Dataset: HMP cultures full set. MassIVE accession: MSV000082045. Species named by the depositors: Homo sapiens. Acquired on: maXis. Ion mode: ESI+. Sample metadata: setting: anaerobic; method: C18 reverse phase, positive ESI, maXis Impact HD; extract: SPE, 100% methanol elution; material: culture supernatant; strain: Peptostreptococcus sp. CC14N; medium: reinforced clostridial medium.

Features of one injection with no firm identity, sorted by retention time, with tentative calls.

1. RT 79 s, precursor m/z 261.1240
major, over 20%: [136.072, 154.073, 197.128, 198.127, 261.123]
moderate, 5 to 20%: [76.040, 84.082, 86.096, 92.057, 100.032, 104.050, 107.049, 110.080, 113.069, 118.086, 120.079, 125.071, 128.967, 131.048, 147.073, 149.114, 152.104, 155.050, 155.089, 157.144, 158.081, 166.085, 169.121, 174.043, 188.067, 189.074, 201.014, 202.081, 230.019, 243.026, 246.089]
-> Best ion formula, uncertain: C14H17N2O3+.

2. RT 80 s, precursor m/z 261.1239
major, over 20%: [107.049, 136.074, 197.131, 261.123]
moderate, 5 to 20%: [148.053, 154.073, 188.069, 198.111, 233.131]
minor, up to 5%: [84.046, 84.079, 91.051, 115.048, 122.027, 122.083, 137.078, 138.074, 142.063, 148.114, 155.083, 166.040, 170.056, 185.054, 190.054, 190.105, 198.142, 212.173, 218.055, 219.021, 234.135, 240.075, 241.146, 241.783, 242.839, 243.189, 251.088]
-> Composition C14H17N2O3+; not identified further. A better scan would help confirm this.

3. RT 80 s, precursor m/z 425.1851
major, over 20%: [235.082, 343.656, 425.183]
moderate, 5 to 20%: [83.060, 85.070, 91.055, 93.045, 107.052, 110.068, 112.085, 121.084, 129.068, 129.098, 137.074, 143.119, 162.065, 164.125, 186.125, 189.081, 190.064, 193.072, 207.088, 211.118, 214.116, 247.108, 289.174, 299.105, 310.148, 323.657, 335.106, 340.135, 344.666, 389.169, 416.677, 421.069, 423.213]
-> Fragments with one fitting formula: 91.055 C7H7+, 83.060 C4H7N2+.

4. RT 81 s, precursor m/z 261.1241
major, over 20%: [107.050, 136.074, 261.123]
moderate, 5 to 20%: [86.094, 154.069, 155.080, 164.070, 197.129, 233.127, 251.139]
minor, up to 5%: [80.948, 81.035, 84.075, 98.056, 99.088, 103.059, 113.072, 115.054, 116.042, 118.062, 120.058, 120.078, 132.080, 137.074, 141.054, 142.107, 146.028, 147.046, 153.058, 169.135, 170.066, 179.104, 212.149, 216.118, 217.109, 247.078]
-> Tentatively cyclo(tyrosyl-prolyl), O=C1NC(Cc2ccc(O)cc2)C(=O)N2CCCC12 or a related isomer (C14H16N2O3, [M+H]+).

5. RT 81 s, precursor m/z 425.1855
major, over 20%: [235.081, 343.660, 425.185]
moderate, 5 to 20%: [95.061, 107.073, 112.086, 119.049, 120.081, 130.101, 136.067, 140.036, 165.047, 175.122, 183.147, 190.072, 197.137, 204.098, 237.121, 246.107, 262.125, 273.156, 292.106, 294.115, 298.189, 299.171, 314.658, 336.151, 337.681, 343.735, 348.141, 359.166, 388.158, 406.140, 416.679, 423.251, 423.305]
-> Fragments with one fitting formula: 120.081 C8H10N+, 95.061 C5H7N2+.

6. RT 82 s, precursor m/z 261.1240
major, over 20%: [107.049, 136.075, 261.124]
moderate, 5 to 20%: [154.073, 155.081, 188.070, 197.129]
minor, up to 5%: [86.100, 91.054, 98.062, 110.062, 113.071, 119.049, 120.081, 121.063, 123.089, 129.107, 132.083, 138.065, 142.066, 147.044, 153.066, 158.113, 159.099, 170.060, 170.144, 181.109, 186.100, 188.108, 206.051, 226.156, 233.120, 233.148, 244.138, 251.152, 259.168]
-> Likely cyclo(tyrosyl-prolyl), O=C1NC(Cc2ccc(O)cc2)C(=O)N2CCCC12 or a close isomer (C14H16N2O3, [M+H]+).
Candidates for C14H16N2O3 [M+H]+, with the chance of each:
  0.89 cyclo(tyrosyl-prolyl), O=C1NC(Cc2ccc(O)cc2)C(=O)N2CCCC12
  0.11 not listed
Fragment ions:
  m/z 91.054 C7H7+
  m/z 107.049 C7H7O+
  m/z 113.071 C5H9N2O+
  m/z 119.049 C8H7O+
  m/z 120.081 C8H10N+
  m/z 136.075 C8H10NO+
  m/z 147.044 C9H7O2+
  m/z 153.066 C7H9N2O2+
  m/z 154.073 C7H10N2O2+•
  m/z 155.081 C7H11N2O2+
  m/z 170.060 C11H8NO+ (loss of C3H9NO2)
  m/z 188.070 C11H10NO2+ (loss of C3H7NO)
  m/z 261.124 C14H17N2O3+ precursor

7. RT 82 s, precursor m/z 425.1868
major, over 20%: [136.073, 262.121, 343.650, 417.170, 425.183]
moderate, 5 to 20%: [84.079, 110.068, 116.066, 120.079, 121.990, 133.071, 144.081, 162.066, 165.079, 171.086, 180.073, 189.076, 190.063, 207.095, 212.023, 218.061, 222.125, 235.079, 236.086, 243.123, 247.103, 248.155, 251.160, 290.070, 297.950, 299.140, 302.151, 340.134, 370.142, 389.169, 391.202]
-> Fragments with one fitting formula: 144.081 C10H10N+, 84.079 C5H10N+.

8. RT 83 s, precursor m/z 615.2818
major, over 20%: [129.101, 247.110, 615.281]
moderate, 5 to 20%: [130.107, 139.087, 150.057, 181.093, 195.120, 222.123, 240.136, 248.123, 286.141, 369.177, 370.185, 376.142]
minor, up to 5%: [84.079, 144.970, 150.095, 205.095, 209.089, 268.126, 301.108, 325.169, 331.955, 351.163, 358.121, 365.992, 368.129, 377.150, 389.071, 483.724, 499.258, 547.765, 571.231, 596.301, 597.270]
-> Ion C26H43N6O9S+, likely [M+H]+ of C26H42N6O9S; structure open.
Candidates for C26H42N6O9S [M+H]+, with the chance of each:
  0.23 CSCCC(NC(=O)C1CCCN1C(=O)C(CCC(=O)O)NC(=O)C(CCCCN)NC(=O)C1CCC(=O)N1)C(=O)O (in silico)
  0.77 not listed
Fragment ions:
  m/z 84.079 C5H10N+
  m/z 129.101 C6H13N2O+
  m/z 139.087 C7H11N2O+
  m/z 144.970 C3HN2O3S+
  m/z 150.095 C6H16NOS+
  m/z 181.093 C4H13N4O4+
  m/z 222.123 C11H16N3O2+
  m/z 248.123 C9H18N3O5+
  m/z 358.121 C14H20N3O8+
  m/z 368.129 C16H22N3O5S+
  m/z 499.258 C23H39N4O6S+
  m/z 597.270 C26H41N6O8S+ (loss of H2O)
  m/z 615.281 C26H43N6O9S+ precursor

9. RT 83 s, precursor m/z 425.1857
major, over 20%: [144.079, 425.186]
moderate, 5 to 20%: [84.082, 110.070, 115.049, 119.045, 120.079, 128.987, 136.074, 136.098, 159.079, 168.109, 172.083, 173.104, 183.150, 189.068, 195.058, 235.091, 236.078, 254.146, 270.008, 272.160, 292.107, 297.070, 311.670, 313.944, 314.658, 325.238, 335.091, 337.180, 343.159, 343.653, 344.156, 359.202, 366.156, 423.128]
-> Fragments with one fitting formula: 115.049 C4H7N2O2+.

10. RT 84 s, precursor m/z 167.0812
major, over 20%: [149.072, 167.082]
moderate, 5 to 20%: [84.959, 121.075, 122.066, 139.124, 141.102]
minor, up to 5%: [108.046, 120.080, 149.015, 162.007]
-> Ion C8H11N2O2+, likely [M+H]+ of C8H10N2O2; structure open.

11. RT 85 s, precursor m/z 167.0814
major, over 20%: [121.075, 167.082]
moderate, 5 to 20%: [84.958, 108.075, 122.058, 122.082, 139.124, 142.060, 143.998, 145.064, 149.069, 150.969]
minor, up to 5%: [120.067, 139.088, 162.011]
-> Best ion formula, uncertain: C8H11N2O2+. A better scan would help confirm this.

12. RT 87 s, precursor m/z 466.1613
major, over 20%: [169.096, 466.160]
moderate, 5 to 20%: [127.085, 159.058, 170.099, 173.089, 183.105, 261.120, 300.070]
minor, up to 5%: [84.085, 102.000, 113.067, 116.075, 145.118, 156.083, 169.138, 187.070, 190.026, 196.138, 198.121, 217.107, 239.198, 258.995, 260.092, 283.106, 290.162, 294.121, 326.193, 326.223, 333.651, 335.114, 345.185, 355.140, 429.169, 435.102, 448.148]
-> Formula candidates: C19H29N3NaO7S+ (88% of fragment height). Mass differences fit H2O to 448.148.

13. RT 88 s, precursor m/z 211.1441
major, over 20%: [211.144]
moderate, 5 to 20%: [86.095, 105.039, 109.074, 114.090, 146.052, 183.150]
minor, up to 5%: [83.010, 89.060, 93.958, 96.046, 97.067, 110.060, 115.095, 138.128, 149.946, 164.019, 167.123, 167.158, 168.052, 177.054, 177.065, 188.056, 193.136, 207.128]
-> Ion C11H19N2O2+, likely [M+H]+ of C11H18N2O2; structure open.

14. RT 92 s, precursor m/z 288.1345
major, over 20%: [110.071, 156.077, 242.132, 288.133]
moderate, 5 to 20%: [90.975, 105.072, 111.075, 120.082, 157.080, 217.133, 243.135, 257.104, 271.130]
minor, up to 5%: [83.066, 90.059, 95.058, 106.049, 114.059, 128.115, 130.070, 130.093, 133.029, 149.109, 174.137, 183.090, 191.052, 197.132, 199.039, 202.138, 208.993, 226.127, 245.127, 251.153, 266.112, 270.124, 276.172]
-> Composition C15H18N3O3+; not identified further. A better scan would help confirm this.
Fragment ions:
  m/z 110.071 C5H8N3+
  m/z 156.077 C6H10N3O2+
  m/z 199.039 C12H7O3+ (loss of C3H11N3)
  m/z 217.133 C13H17N2O+ (loss of C2HNO2)
  m/z 245.127 C14H17N2O2+ (loss of HNCO)
  m/z 270.124 C15H16N3O2+ (loss of H2O)
  m/z 288.133 C15H18N3O3+ precursor

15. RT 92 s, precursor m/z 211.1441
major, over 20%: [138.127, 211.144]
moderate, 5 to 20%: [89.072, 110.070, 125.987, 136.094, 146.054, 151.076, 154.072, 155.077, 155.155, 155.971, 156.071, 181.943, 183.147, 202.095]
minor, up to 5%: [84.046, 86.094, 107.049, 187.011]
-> Tentatively Cyclo(proline-leucine), CC(C)CC1NC(=O)C2CCCN2C1=O or a related isomer (C11H18N2O2, [M+H]+).

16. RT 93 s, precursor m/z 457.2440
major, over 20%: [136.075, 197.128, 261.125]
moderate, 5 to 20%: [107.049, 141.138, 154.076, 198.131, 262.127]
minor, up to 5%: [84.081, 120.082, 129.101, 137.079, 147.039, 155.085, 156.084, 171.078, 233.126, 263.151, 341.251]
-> Tentatively Mabetailiamide, CC(C)C1NC(=O)C2CCCN2C(=O)C(Cc2ccc(O)cc2)NC(=O)C2CCCN2C1=O or a related isomer (C24H32N4O5, [M+H]+).
Candidates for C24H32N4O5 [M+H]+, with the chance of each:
  0.57 Mabetailiamide, CC(C)C1NC(=O)C2CCCN2C(=O)C(Cc2ccc(O)cc2)NC(=O)C2CCCN2C1=O
  0.43 not listed
Fragment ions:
  m/z 107.049 C7H7O+
  m/z 129.101 C6H13N2O+
  m/z 136.075 C8H10NO+
  m/z 141.138 C8H17N2+
  m/z 147.039 C4H7N2O4+
  m/z 197.128 C10H17N2O2+
  m/z 261.125 C14H17N2O3+
